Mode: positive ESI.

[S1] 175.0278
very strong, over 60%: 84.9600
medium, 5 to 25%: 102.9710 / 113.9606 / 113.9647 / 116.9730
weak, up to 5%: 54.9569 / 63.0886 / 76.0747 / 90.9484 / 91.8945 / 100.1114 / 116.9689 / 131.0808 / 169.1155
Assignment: Likely inorganic or metal-containing ion. (p = 0.80). Observed at 8.1 min.

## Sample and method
Mass spectrometer: Thermo Fusion
This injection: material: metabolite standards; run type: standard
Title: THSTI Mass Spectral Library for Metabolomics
